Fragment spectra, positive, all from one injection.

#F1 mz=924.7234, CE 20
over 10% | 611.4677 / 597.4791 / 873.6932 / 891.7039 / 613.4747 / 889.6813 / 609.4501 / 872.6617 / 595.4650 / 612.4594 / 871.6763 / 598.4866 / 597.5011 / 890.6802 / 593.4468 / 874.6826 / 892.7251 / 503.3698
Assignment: Composition C57H98NO8+; not identified further. A better scan would help confirm this. (p = 0.95). Retention time: 321 s.
Assigned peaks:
  871.6763 C57H91O6+ loss of 2 H2O + NH3
  611.4677 C39H63O5+
  609.4501 C39H61O5+
  598.4866 C38H64NO4+
  503.3698 C38H47+

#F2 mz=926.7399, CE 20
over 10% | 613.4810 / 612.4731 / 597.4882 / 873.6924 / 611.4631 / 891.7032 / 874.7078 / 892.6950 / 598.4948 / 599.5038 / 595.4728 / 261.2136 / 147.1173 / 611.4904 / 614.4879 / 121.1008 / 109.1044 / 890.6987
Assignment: Tentative composition C57H100NO8+. Retention time: 321 s.
Assigned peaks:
  891.7032 C57H95O7+ loss of H2O + NH3
  873.6924 C57H93O6+ loss of 2 H2O + NH3
  613.4810 C39H65O5+
  611.4904 C36H67O7+
  599.5038 C39H67O4+
  597.4882 C39H65O4+
  595.4728 C39H63O4+
  147.1173 C11H15+
  121.1008 C9H13+

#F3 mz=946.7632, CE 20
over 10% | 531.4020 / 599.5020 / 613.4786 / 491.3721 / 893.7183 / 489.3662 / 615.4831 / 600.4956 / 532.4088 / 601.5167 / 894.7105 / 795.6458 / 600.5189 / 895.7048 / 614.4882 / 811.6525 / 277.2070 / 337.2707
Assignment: Tentative composition C57H104NO9+. (p = 0.59). Retention time: 319 s.
Assigned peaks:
  893.7183 C57H97O7+ loss of 2 H2O + NH3
  615.4831 C35H67O8+
  601.5167 C39H69O4+
  600.5189 C35H70NO6+
  599.5020 C39H67O4+
  531.4020 C33H55O5+

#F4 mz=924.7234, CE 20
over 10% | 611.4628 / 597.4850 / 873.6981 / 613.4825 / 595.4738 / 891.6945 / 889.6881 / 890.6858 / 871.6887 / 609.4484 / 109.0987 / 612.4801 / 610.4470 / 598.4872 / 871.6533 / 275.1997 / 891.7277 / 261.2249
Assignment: Composition C57H98NO8+; not identified further. (p = 0.95). Retention time: 322 s.
Assigned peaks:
  890.6858 C56H92NO7+ loss of CH6O
  889.6881 C57H93O7+ loss of H2O + NH3
  871.6887 C57H91O6+ loss of 2 H2O + NH3
  613.4825 C39H65O5+
  612.4801 C35H66NO7+
  610.4470 C38H60NO5+
  609.4484 C39H61O5+
  597.4850 C39H65O4+
  595.4738 C39H63O4+
  275.1997 C18H27O2+

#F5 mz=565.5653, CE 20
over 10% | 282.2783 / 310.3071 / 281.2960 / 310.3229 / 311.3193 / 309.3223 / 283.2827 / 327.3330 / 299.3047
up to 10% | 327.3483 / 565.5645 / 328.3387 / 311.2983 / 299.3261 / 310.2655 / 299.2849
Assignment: Likely N-[2-(hexadecanoylamino)ethyl]octadecanamide, CCCCCCCCCCCCCCCCCC(=O)NCCNC(=O)CCCCCCCCCCCCCCC or a close isomer (C36H72N2O2, [M+H]+). (p = 0.72). Retention time: 321 s.
Assigned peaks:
  565.5645 C36H73N2O2+ (precursor)
  299.3047 C18H39N2O+
  282.2783 C18H36NO+
  281.2960 C18H37N2+
Structure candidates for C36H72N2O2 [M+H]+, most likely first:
  N-[2-(hexadecanoylamino)ethyl]octadecanamide, CCCCCCCCCCCCCCCCCC(=O)NCCNC(=O)CCCCCCCCCCCCCCC, p=0.72
  none of these, p=0.28

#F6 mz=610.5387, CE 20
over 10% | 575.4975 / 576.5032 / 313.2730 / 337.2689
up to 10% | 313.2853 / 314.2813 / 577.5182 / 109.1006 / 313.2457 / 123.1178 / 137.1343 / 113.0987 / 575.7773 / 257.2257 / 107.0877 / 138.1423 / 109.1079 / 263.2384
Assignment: Composition C37H72NO5+; not identified further. A better scan would help confirm this. Retention time: 321 s.

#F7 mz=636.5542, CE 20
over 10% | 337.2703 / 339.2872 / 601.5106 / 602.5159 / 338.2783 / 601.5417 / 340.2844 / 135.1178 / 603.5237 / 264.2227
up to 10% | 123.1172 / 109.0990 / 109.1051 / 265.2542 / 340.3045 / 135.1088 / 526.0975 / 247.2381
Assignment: Tentative composition C39H74NO5+. A better scan would help confirm this. Retention time: 322 s.

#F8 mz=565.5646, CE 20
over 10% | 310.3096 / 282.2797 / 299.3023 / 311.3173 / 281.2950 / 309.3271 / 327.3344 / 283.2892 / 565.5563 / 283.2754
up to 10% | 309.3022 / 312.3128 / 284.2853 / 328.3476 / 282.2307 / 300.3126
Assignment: Likely N-[2-(hexadecanoylamino)ethyl]octadecanamide, CCCCCCCCCCCCCCCCCC(=O)NCCNC(=O)CCCCCCCCCCCCCCC or a close isomer (C36H72N2O2, [M+H]+). Class: Fatty Acyls. (p = 0.73). Retention time: 320 s.
Assigned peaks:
  310.3096 C20H40NO+
  309.3271 C20H41N2+
  283.2754 C17H35N2O+
  282.2797 C18H36NO+
  281.2950 C18H37N2+
Structure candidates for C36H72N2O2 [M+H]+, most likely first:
  N-[2-(hexadecanoylamino)ethyl]octadecanamide, CCCCCCCCCCCCCCCCCC(=O)NCCNC(=O)CCCCCCCCCCCCCCC, p=0.73
  none of these, p=0.27

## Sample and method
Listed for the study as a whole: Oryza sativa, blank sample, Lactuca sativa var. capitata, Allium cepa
MS platform: Waters Xevo G2 Q-Tof
Run details: tissue: seed; bio material: MAFF:JP28856; organism: Glycine max; cultivar: Misuzu; biomaterial provider: NARO Genebank
Project: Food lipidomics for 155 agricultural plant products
